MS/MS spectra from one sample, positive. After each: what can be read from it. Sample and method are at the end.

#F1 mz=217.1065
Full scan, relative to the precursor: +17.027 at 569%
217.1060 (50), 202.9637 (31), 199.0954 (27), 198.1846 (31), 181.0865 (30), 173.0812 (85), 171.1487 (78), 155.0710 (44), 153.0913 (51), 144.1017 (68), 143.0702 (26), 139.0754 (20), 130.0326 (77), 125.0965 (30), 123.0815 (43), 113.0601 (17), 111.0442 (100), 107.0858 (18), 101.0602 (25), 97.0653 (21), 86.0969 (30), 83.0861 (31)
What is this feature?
Neutral losses: 2 H2O to 181.0865, CH2O2 + H2O to 153.0913. By mass alone: 155.0710 C8H11O3+, 125.0965 C8H13O+, 113.0601 C6H9O2+, 111.0442 C6H7O2+, 107.0858 C8H11+, 101.0602 C5H9O2+, 97.0653 C6H9O+, 86.0969 C5H12N+, 83.0861 C6H11+. Often a marker: 86.0969 (leucine or isoleucine immonium); isomers are possible. It comes off at 401 s. Collision energy 30.

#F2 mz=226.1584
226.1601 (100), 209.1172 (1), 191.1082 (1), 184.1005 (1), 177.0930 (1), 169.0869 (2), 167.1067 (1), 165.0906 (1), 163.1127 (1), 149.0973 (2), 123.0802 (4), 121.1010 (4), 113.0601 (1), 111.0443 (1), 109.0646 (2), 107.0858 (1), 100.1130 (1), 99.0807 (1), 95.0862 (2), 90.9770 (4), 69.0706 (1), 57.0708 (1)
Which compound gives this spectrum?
Ion formula probably C16H20N+. It comes off at 494 s. Collision energy 30.

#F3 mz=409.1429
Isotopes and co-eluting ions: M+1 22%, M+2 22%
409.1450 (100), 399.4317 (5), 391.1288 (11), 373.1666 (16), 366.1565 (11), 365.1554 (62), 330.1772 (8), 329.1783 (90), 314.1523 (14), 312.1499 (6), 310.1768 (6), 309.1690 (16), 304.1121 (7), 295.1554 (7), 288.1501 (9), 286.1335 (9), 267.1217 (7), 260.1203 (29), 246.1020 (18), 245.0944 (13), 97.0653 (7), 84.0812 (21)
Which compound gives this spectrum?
Neutral losses: CO2 to 365.1554. By mass alone: 97.0653 C6H9O+, 84.0812 C5H10N+. Often a marker: 84.0812 (lysine or pipecolate immonium); isomers are possible. It comes off at 531 s. Collision energy 30.

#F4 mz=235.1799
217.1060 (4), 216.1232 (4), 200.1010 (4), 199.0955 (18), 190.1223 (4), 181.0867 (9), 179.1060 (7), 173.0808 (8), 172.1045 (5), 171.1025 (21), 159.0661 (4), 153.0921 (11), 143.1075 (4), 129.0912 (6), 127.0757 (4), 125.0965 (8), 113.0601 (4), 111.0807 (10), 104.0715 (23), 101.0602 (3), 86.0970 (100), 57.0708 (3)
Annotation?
Ion formula probably C14H23N2O+. This spectrum alone may not be enough to confirm it. Confidence 0.66. It comes off at 416 s. Collision energy 30.
Annotated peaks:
  86.0970 C5H12N+
  111.0807 C7H11O+
  125.0965 C8H13O+

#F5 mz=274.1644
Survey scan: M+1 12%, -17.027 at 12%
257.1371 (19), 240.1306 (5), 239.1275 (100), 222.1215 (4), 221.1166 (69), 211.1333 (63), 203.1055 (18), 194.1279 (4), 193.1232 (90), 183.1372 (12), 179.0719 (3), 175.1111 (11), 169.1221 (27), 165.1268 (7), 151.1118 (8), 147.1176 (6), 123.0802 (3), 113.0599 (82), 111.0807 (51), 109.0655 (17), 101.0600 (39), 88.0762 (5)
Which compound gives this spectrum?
Likely formula C13H20O5 ([M+NH4]+, ion C13H24NO5+). Confidence 0.98. It comes off at 480 s. Collision energy 30.
Structure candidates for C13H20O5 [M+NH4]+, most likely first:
  CC1CC(C)(C2OC(=O)C(C)C(O)C2C)OC1=O: 37%
  CC(=O)C1(C)CC2(O)CC(C)(C(C)=O)OC2(C)O1: 8%
  none of these: 55%
Annotated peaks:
  101.0600 C5H9O2+
  109.0655 C7H9O+
  111.0807 C7H11O+
  113.0599 C6H9O2+
  147.1176 C11H15+
  151.1118 C10H15O+
  169.1221 C10H17O2+
  193.1232 C12H17O2+
  211.1333 C12H19O3+

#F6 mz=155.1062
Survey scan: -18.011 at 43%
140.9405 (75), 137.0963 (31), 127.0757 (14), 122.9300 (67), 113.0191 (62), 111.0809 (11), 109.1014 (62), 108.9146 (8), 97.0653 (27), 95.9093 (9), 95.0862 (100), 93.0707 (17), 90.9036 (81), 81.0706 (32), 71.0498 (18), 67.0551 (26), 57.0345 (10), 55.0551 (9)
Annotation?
Likely formula C9H14O2 ([M+H]+, ion C9H15O2+). Confidence 0.88. It comes off at 506 s. Collision energy 30.
Annotated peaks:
  55.0551 C4H7+
  57.0345 C3H5O+
  67.0551 C5H7+
  71.0498 C4H7O+
  81.0706 C6H9+
  93.0707 C7H9+
  95.0862 C7H11+
  97.0653 C6H9O+
  109.1014 C8H13+
  111.0809 C7H11O+
  127.0757 C7H11O2+
  137.0963 C9H13O+

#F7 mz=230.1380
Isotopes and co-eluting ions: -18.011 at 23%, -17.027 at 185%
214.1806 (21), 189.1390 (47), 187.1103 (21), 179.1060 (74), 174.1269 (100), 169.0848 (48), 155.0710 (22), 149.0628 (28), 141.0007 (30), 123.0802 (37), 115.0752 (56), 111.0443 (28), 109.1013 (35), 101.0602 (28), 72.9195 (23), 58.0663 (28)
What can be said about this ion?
Ion formula probably C11H20NO4+. It comes off at 444 s. Collision energy 30.

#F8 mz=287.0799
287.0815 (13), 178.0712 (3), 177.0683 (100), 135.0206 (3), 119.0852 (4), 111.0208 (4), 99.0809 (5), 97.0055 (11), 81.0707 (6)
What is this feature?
[M+H]+ of C9H20O6P2, probably CCC1(COP(C)(=O)OC)COP(C)(=O)OC1. Class: Organooxygen compounds. Confidence 0.78. It comes off at 407 s. Collision energy 30.
Structure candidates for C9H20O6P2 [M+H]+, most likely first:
  CCC1(COP(C)(=O)OC)COP(C)(=O)OC1: 78%
  none of these: 22%
Annotated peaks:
  81.0707 C6H9+
  97.0055 CH6O3P+
  99.0809 C6H11O+
  177.0683 C7H14O3P+ (piece *CC1(CC)COP(C)(=O)OC1)
  287.0815 precursor

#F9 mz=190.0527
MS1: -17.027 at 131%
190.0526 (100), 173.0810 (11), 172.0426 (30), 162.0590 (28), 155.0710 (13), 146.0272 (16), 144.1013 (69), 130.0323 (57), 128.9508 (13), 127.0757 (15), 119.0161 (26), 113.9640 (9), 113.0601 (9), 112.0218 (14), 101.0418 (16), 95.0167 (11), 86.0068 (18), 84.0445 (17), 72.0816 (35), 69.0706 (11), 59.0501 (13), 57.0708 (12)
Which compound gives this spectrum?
Ion formula probably C7H12NO3S+. Confidence 0.66. It comes off at 408 s. Collision energy 30.
Annotated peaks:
  57.0708 C4H9+
  59.0501 C3H7O+
  69.0706 C5H9+
  72.0816 C4H10N+
  84.0445 C4H6NO+
  86.0068 C3H4NS+
  95.0167 C2H7O2S+
  101.0418 C5H9S+
  112.0218 C5H6NS+
  113.0601 C6H9O2+
  119.0161 C4H7O2S+
  127.0757 C7H11O2+
  130.0323 C5H8NOS+
  146.0272 C5H8NO2S+
  162.0590 C6H12NO2S+
  172.0426 C7H10NO2S+
  190.0526 precursor

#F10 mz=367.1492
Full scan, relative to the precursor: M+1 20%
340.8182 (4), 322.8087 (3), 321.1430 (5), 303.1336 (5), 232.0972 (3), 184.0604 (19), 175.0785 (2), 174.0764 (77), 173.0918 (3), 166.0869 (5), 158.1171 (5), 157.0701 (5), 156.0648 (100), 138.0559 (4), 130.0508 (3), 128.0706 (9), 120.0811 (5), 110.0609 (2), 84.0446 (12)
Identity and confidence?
Likely formula C17H22N2O7 ([M+H]+, ion C17H23N2O7+). Class: Carboxylic acids and derivatives. Confidence 1.00. It comes off at 438 s. Collision energy 30.
Structure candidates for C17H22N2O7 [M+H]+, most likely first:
  CC(NC(CCC(=O)O)C(=O)O)C(=O)NC(Cc1ccccc1)C(=O)O (in silico): 9%
  CC(NC(CCC(=O)O)C(=O)NC(Cc1ccccc1)C(=O)O)C(=O)O (in silico): 6%
  none of these: 85%
Annotated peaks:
  84.0446 C4H6NO+
  120.0811 C8H10N+
  128.0706 C6H10NO2+
  138.0559 C7H8NO2+
  158.1171 C8H16NO2+
  166.0869 C9H12NO2+
  174.0764 C7H12NO4+
  184.0604 C8H10NO4+

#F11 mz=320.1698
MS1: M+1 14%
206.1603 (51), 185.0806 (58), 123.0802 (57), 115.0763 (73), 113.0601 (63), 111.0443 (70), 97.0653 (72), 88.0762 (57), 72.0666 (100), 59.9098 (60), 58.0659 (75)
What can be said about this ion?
Ion formula probably C14H26NO7+. This spectrum alone may not be enough to confirm it. Confidence 0.64. It comes off at 470 s. Collision energy 30.
Annotated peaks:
  97.0653 C6H9O+
  111.0443 C6H7O2+
  113.0601 C6H9O2+
  115.0763 C6H11O2+
  123.0802 C8H11O+
  185.0806 C9H13O4+

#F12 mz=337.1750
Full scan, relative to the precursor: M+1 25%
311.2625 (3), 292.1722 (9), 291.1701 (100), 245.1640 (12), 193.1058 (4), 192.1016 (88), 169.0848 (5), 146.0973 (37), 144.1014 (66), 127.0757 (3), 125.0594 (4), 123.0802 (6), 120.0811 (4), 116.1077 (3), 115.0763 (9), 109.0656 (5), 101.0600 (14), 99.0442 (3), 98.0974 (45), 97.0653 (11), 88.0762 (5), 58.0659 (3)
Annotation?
Likely formula C17H24N2O5 ([M+H]+, ion C17H25N2O5+). Class: Carboxylic acids and derivatives. Confidence 1.00. It comes off at 495 s. Collision energy 30.
Structure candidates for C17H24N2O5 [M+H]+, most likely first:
  CC(NC(Cc1ccccc1)C(=O)O)C(=O)NC(C(=O)O)C(C)C (in silico): 11%
  CC(NC(C(=O)O)C(C)C)C(=O)NC(Cc1ccccc1)C(=O)O (in silico): 4%
  none of these: 85%
Annotated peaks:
  88.0762 C4H10NO+
  97.0653 C6H9O+
  98.0974 C6H12N+
  101.0600 C5H9O2+
  109.0656 C7H9O+
  115.0763 C6H11O2+
  120.0811 C8H10N+
  123.0802 C8H11O+
  144.1014 C7H14NO2+
  146.0973 C10H12N+
  192.1016 C11H14NO2+

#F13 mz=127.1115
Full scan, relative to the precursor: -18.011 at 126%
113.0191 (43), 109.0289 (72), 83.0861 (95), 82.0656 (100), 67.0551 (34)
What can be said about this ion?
Likely formula C8H14O ([M+H]+, ion C8H15O+). It comes off at 466 s. Collision energy 30.

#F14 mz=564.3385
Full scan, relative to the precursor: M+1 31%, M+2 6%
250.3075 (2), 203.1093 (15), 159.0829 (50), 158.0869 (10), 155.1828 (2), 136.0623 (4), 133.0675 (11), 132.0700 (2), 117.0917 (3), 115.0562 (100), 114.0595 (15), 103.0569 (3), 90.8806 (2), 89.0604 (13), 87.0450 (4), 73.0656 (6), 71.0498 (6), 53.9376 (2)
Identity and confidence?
By mass alone: 89.0604 C4H9O2+, 73.0656 C4H9O+, 71.0498 C4H7O+. It comes off at 520 s. Collision energy 30.

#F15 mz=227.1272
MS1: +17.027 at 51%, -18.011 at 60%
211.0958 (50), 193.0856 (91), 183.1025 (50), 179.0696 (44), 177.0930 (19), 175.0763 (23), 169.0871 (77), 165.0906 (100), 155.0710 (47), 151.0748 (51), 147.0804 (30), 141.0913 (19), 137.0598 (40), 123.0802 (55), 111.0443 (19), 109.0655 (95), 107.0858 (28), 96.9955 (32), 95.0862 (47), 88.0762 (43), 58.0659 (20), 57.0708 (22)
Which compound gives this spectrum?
Likely formula C12H18O4 ([M+H]+, ion C12H19O4+). Confidence 0.80. It comes off at 429 s. Collision energy 30.
Annotated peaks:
  57.0708 C4H9+
  95.0862 C7H11+
  107.0858 C8H11+
  109.0655 C7H9O+
  111.0443 C6H7O2+
  123.0802 C8H11O+
  137.0598 C8H9O2+
  141.0913 C8H13O2+
  147.0804 C10H11O+
  151.0748 C9H11O2+
  155.0710 C8H11O3+
  165.0906 C10H13O2+
  169.0871 C9H13O3+
  175.0763 C11H11O2+
  183.1025 C10H15O3+
  193.0856 C11H13O3+

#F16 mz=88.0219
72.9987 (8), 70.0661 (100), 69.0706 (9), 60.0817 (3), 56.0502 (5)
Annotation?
By mass alone: 56.0502 C3H6N+. It comes off at 513 s. Collision energy 30.

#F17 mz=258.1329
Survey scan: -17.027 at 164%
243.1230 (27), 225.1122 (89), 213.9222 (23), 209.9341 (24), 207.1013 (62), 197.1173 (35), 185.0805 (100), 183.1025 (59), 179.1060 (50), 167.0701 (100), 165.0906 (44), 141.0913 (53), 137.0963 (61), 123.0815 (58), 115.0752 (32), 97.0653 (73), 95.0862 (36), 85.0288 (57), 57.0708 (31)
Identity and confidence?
Ion formula probably C12H20NO5+. Confidence 0.81. It comes off at 461 s. Collision energy 30.
Annotated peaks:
  57.0708 C4H9+
  85.0288 C4H5O2+
  95.0862 C7H11+
  97.0653 C6H9O+
  115.0752 C6H11O2+
  123.0815 C8H11O+
  137.0963 C9H13O+
  141.0913 C8H13O2+
  165.0906 C10H13O2+
  167.0701 C9H11O3+
  183.1025 C10H15O3+
  185.0805 C9H13O4+
  197.1173 C11H17O3+

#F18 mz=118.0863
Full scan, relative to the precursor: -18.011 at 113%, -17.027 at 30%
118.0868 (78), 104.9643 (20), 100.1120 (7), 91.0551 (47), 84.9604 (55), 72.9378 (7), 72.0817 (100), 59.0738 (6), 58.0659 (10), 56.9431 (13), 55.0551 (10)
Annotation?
Composition C5H12NO2+; not identified further. It comes off at 516 s. Collision energy 30.

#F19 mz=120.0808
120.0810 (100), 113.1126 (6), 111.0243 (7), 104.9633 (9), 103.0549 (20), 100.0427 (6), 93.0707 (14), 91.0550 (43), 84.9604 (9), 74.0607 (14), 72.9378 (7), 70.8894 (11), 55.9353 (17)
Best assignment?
Composition C8H10N+; not identified further. It comes off at 475 s. Collision energy 30.

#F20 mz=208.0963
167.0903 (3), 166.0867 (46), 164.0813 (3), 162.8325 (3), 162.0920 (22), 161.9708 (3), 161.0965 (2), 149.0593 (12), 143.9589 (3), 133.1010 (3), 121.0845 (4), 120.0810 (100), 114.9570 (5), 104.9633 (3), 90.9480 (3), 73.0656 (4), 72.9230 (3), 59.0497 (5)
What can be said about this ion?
[M+H]+ of C11H13NO3, probably N-acetylphenylalanine, CC(=O)NC(Cc1ccccc1)C(=O)O. Class: Carboxylic acids and derivatives. Confidence 0.89. It comes off at 488 s. Collision energy 30.
Structure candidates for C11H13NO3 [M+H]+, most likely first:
  N-acetylphenylalanine, CC(=O)NC(Cc1ccccc1)C(=O)O: 89%
  none of these: 11%
Annotated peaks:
  59.0497 C3H7O+
  73.0656 C4H9O+
  120.0810 C8H10N+ phenylalanine immonium
  149.0593 C9H9O2+ (piece *C(Cc1ccccc1)C(=O)O)
  162.0920 C10H12NO+
  166.0867 C9H12NO2+

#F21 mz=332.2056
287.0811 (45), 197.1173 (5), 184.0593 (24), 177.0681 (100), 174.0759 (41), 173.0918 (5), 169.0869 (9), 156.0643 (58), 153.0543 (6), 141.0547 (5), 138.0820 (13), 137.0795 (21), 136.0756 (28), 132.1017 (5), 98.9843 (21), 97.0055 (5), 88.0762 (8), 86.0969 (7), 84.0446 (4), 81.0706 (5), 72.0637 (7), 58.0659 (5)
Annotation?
By mass alone: 141.0547 C7H9O3+, 88.0762 C4H10NO+, 86.0969 C5H12N+, 81.0706 C6H9+. It comes off at 410 s. Collision energy 30.

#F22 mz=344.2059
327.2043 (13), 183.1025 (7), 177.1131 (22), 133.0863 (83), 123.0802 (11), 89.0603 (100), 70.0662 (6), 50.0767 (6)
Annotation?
Ion formula probably C17H30NO6+. Confidence 0.87. It comes off at 449 s. Collision energy 30.
Annotated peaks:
  70.0662 C4H8N+
  89.0603 C4H9O2+
  123.0802 C8H11O+
  133.0863 C6H13O3+
  177.1131 C8H17O4+
  183.1025 C10H15O3+
  327.2043 C17H29NO5+•

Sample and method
Sample origin: Homo sapiens
MS platform: Agilent 6545 QTOF
Material: breast cancer cells
Strain: MDA-MB-231
Genotype: control (empty vector)
Extract: 80% methanol
Sample: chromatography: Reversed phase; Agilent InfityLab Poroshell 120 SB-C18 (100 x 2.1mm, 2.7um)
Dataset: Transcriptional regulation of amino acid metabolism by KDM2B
